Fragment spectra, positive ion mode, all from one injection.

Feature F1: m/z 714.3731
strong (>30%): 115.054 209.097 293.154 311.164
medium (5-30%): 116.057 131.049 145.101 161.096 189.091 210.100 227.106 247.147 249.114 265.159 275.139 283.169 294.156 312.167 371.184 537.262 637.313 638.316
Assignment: Ion C42H52NO9+, likely [M+NH4]+ of C42H48O9; structure open. Retention 9.7 min.
Annotated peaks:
  115.054 C9H7+
  131.049 C9H7O+
  145.101 C11H13+
  161.096 C11H13O+
  189.091 C12H13O2+
  209.097 C15H13O+
  227.106 C15H15O2+
  247.147 C19H19+
  265.159 C19H21O+
  275.139 C20H19O+
  283.169 C19H23O2+
  293.154 C20H21O2+
  311.164 C20H23O3+
  371.184 C22H27O5+
  537.262 C35H37O5+
  637.313 C40H45O7+ loss of C2H7NO2

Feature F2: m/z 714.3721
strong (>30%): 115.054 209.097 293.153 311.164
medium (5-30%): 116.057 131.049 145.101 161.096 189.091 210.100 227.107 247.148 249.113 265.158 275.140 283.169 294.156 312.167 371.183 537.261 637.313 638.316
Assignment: Ion C42H52NO9+, likely [M+NH4]+ of C42H48O9; structure open. Retention 9.7 min.
Annotated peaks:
  115.054 C9H7+
  131.049 C9H7O+
  145.101 C11H13+
  161.096 C11H13O+
  189.091 C12H13O2+
  209.097 C15H13O+
  227.107 C15H15O2+
  247.148 C19H19+
  249.113 C14H17O4+
  265.158 C19H21O+
  275.140 C20H19O+
  283.169 C19H23O2+
  293.153 C20H21O2+
  311.164 C20H23O3+
  371.183 C22H27O5+
  537.261 C35H37O5+
  637.313 C40H45O7+ loss of C2H7NO2

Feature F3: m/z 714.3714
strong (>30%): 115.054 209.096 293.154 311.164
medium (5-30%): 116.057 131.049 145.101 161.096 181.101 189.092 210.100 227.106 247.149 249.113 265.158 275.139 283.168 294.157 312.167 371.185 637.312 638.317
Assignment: Ion C42H52NO9+, likely [M+NH4]+ of C42H48O9; structure open. Retention 9.6 min.
Annotated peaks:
  115.054 C9H7+
  131.049 C9H7O+
  145.101 C11H13+
  161.096 C11H13O+
  181.101 C14H13+
  189.092 C12H13O2+
  209.096 C15H13O+
  227.106 C15H15O2+
  247.149 C19H19+
  249.113 C14H17O4+
  265.158 C19H21O+
  283.168 C19H23O2+
  293.154 C20H21O2+
  311.164 C20H23O3+
  371.185 C22H27O5+
  637.312 C40H45O7+ loss of C2H7NO2

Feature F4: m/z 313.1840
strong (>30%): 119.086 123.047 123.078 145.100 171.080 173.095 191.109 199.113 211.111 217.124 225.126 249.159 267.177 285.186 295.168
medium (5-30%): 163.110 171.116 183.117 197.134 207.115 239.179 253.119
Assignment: Tentative composition C20H25O3+. Retention 9.7 min.
Annotated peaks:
  119.086 C9H11+
  145.100 C11H13+
  163.110 C11H15O+
  171.080 C12H11O+
  171.116 C13H15+
  173.095 C12H13O+
  183.117 C14H15+
  197.134 C15H17+
  199.113 C14H15O+
  207.115 C16H15+
  211.111 C15H15O+
  217.124 C14H17O2+ loss of C6H8O
  225.126 C16H17O+ loss of C4H8O2
  239.179 C18H23+ loss of C2H2O3
  253.119 C17H17O2+ loss of C3H8O
  267.177 C19H23O+ loss of CH2O2
  285.186 C19H25O2+ loss of CO

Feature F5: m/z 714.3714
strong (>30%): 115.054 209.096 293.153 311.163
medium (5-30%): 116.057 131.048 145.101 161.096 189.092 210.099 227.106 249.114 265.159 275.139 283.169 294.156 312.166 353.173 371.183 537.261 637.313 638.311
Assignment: Ion C42H52NO9+, likely [M+NH4]+ of C42H48O9; structure open. Retention 9.6 min.
Annotated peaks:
  115.054 C9H7+
  131.048 C9H7O+
  145.101 C11H13+
  161.096 C11H13O+
  189.092 C12H13O2+
  209.096 C15H13O+
  227.106 C15H15O2+
  265.159 C19H21O+
  283.169 C19H23O2+
  293.153 C20H21O2+
  311.163 C20H23O3+
  353.173 C22H25O4+
  537.261 C35H37O5+
  637.313 C40H45O7+ loss of C2H7NO2
  638.311 C39H44NO7+ loss of C3H8O2

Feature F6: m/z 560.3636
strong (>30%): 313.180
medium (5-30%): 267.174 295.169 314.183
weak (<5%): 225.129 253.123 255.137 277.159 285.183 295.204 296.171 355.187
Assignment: Candidate ion formulas, none certain: C32H50NO7+ (95% of fragment height). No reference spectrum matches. Retention 9.5 min.

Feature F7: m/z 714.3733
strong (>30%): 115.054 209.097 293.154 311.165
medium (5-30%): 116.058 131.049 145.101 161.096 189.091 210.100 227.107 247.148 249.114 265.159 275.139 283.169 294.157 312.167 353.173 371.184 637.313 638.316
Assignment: Ion C42H52NO9+, likely [M+NH4]+ of C42H48O9; structure open. Retention 9.9 min.
Annotated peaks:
  115.054 C9H7+
  131.049 C9H7O+
  145.101 C11H13+
  161.096 C11H13O+
  189.091 C12H13O2+
  209.097 C15H13O+
  227.107 C15H15O2+
  247.148 C19H19+
  265.159 C19H21O+
  275.139 C20H19O+
  283.169 C19H23O2+
  293.154 C20H21O2+
  311.165 C20H23O3+
  353.173 C22H25O4+
  371.184 C22H27O5+
  637.313 C40H45O7+ loss of C2H7NO2

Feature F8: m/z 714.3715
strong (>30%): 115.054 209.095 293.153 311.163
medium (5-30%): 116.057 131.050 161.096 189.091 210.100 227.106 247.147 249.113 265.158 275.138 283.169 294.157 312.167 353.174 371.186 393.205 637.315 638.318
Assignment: Ion C42H52NO9+, likely [M+NH4]+ of C42H48O9; structure open. Retention 9.6 min.
Annotated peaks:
  115.054 C9H7+
  131.050 C9H7O+
  161.096 C11H13O+
  189.091 C12H13O2+
  209.095 C15H13O+
  227.106 C15H15O2+
  247.147 C19H19+
  249.113 C14H17O4+
  265.158 C19H21O+
  283.169 C19H23O2+
  293.153 C20H21O2+
  311.163 C20H23O3+
  353.174 C22H25O4+
  371.186 C22H27O5+
  393.205 C25H29O4+
  637.315 C40H45O7+ loss of C2H7NO2

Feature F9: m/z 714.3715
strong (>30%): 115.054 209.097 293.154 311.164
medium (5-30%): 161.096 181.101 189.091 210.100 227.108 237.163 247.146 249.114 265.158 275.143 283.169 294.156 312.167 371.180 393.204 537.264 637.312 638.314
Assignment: Ion C42H52NO9+, likely [M+NH4]+ of C42H48O9; structure open. Retention 9.6 min.
Annotated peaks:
  115.054 C9H7+
  161.096 C11H13O+
  181.101 C14H13+
  189.091 C12H13O2+
  209.097 C15H13O+
  227.108 C15H15O2+
  237.163 C18H21+
  247.146 C19H19+
  265.158 C19H21O+
  275.143 C20H19O+
  283.169 C19H23O2+
  293.154 C20H21O2+
  311.164 C20H23O3+
  393.204 C25H29O4+
  537.264 C35H37O5+
  637.312 C40H45O7+ loss of C2H7NO2
  638.314 C39H44NO7+ loss of C3H8O2

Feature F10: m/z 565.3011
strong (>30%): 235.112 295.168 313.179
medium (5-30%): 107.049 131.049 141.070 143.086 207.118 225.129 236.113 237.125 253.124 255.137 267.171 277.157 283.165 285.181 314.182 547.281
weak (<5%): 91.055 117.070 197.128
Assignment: Tentative composition C30H45O10+. Retention 9.8 min.
Annotated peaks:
  91.055 C7H7+
  107.049 C7H7O+
  117.070 C9H9+
  131.049 C9H7O+
  141.070 C11H9+
  143.086 C11H11+
  207.118 C16H15+
  225.129 C16H17O+
  235.112 C17H15O+
  237.125 C17H17O+
  253.124 C17H17O2+
  255.137 C17H19O2+
  267.171 C19H23O+
  277.157 C20H21O+

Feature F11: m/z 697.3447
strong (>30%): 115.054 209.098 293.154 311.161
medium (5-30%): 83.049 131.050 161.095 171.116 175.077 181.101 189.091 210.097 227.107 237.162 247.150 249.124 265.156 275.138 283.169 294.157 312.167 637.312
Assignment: Tentative composition C42H49O9+. Retention 9.7 min.
Annotated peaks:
  83.049 C5H7O+
  115.054 C9H7+
  131.050 C9H7O+
  161.095 C11H13O+
  171.116 C13H15+
  181.101 C14H13+
  189.091 C12H13O2+
  209.098 C15H13O+
  227.107 C15H15O2+
  237.162 C18H21+
  247.150 C19H19+
  249.124 C18H17O+
  265.156 C19H21O+
  283.169 C19H23O2+
  293.154 C20H21O2+
  311.161 C20H23O3+
  637.312 C40H45O7+ loss of C2H4O2

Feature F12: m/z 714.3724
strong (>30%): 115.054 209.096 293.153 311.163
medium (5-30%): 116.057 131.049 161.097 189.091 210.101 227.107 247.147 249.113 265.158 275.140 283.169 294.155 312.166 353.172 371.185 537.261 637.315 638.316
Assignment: Ion C42H52NO9+, likely [M+NH4]+ of C42H48O9; structure open. Retention 9.6 min.
Annotated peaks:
  115.054 C9H7+
  131.049 C9H7O+
  161.097 C11H13O+
  189.091 C12H13O2+
  209.096 C15H13O+
  227.107 C15H15O2+
  247.147 C19H19+
  249.113 C14H17O4+
  265.158 C19H21O+
  275.140 C20H19O+
  283.169 C19H23O2+
  293.153 C20H21O2+
  311.163 C20H23O3+
  353.172 C22H25O4+
  371.185 C22H27O5+
  537.261 C35H37O5+
  637.315 C40H45O7+ loss of C2H7NO2

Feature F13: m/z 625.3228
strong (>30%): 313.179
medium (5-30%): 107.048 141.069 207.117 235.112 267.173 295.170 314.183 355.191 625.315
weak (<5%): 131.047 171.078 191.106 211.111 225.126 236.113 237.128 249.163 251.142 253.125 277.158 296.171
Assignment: Candidate ion formulas, none certain: C32H49O12+ (94% of fragment height). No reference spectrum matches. Retention 9.6 min.

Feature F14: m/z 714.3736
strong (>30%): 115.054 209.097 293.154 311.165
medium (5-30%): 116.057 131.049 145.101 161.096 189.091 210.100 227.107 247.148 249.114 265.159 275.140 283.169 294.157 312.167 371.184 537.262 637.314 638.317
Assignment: Ion C42H52NO9+, likely [M+NH4]+ of C42H48O9; structure open. Retention 9.8 min.
Annotated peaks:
  115.054 C9H7+
  131.049 C9H7O+
  145.101 C11H13+
  161.096 C11H13O+
  189.091 C12H13O2+
  209.097 C15H13O+
  227.107 C15H15O2+
  247.148 C19H19+
  265.159 C19H21O+
  275.140 C20H19O+
  283.169 C19H23O2+
  293.154 C20H21O2+
  311.165 C20H23O3+
  371.184 C22H27O5+
  537.262 C35H37O5+
  637.314 C40H45O7+ loss of C2H7NO2

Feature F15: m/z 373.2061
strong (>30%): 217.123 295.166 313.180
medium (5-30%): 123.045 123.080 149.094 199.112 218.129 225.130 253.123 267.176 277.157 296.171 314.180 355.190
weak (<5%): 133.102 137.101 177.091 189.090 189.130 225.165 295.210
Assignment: Ion C22H29O5+, likely [M+H]+ of C22H28O5; structure open. Retention 9.7 min.
Annotated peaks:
  123.045 C7H7O2+
  123.080 C8H11O+
  133.102 C10H13+
  149.094 C10H13O+
  199.112 C14H15O+
  217.123 C14H17O2+
  225.130 C16H17O+
  253.123 C17H17O2+
  267.176 C19H23O+
  277.157 C20H21O+ loss of C2H8O4
  355.190 C22H27O4+ loss of H2O

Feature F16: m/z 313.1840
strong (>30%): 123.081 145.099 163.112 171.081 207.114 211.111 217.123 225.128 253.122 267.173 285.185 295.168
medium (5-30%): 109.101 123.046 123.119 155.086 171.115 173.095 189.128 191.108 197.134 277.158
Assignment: Tentative composition C20H25O3+. Retention 9.7 min.
Annotated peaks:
  109.101 C8H13+
  123.046 C7H7O2+
  123.081 C8H11O+
  155.086 C12H11+
  163.112 C11H15O+
  171.081 C12H11O+
  171.115 C13H15+
  173.095 C12H13O+
  189.128 C13H17O+
  191.108 C12H15O2+
  197.134 C15H17+
  207.114 C16H15+
  211.111 C15H15O+
  217.123 C14H17O2+ loss of C6H8O
  225.128 C16H17O+ loss of C4H8O2
  253.122 C17H17O2+ loss of C3H8O
  267.173 C19H23O+ loss of CH2O2
  277.158 C20H21O+ loss of 2 H2O
  285.185 C19H25O2+ loss of CO

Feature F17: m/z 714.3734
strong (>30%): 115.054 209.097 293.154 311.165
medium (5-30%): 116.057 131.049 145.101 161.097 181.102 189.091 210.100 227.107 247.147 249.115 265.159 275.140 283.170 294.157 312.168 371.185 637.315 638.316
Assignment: Ion C42H52NO9+, likely [M+NH4]+ of C42H48O9; structure open. Retention 9.8 min.
Annotated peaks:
  115.054 C9H7+
  131.049 C9H7O+
  145.101 C11H13+
  161.097 C11H13O+
  181.102 C14H13+
  189.091 C12H13O2+
  209.097 C15H13O+
  227.107 C15H15O2+
  247.147 C19H19+
  265.159 C19H21O+
  275.140 C20H19O+
  283.170 C19H23O2+
  293.154 C20H21O2+
  311.165 C20H23O3+
  371.185 C22H27O5+
  637.315 C40H45O7+ loss of C2H7NO2

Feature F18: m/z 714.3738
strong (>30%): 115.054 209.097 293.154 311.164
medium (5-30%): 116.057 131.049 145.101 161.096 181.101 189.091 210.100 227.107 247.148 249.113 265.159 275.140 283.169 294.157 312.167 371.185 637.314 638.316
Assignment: Ion C42H52NO9+, likely [M+NH4]+ of C42H48O9; structure open. Retention 9.8 min.
Annotated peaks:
  115.054 C9H7+
  131.049 C9H7O+
  145.101 C11H13+
  161.096 C11H13O+
  181.101 C14H13+
  189.091 C12H13O2+
  209.097 C15H13O+
  227.107 C15H15O2+
  247.148 C19H19+
  249.113 C14H17O4+
  265.159 C19H21O+
  275.140 C20H19O+
  283.169 C19H23O2+
  293.154 C20H21O2+
  311.164 C20H23O3+
  371.185 C22H27O5+
  637.314 C40H45O7+ loss of C2H7NO2

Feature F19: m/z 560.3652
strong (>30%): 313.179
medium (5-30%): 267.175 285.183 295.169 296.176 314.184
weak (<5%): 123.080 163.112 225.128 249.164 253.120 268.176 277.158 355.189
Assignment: Tentative composition C32H50NO7+. Retention 9.5 min.
Annotated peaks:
  225.128 C16H17O+
  253.120 C17H17O2+
  267.175 C19H23O+
  285.183 C19H25O2+

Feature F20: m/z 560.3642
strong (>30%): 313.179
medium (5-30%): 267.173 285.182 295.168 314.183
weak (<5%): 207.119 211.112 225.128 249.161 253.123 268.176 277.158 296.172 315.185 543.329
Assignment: Tentative composition C32H50NO7+. Retention 9.6 min.
Annotated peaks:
  267.173 C19H23O+
  277.158 C20H21O+
  285.182 C19H25O2+

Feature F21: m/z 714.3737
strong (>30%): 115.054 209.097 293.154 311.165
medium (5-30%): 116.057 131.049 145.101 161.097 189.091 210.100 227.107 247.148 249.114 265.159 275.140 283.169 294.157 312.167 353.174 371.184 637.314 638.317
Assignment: Ion C42H52NO9+, likely [M+NH4]+ of C42H48O9; structure open. Retention 9.8 min.
Annotated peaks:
  115.054 C9H7+
  131.049 C9H7O+
  145.101 C11H13+
  161.097 C11H13O+
  189.091 C12H13O2+
  209.097 C15H13O+
  227.107 C15H15O2+
  247.148 C19H19+
  265.159 C19H21O+
  275.140 C20H19O+
  283.169 C19H23O2+
  293.154 C20H21O2+
  311.165 C20H23O3+
  353.174 C22H25O4+
  371.184 C22H27O5+
  637.314 C40H45O7+ loss of C2H7NO2

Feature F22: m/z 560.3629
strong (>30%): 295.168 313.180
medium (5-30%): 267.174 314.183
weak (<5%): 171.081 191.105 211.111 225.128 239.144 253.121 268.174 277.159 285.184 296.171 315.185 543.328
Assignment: Candidate ion formulas, none certain: C32H50NO7+ (100% of fragment height). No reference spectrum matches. Retention 9.5 min.

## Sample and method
Organism: Euphorbia abdelkuri
Instrument: Maxis II q-TOF
Preparation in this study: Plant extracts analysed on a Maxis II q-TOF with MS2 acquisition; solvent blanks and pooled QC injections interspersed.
Study: Various plant parts
Keywords: Euphorbia, LC-MS
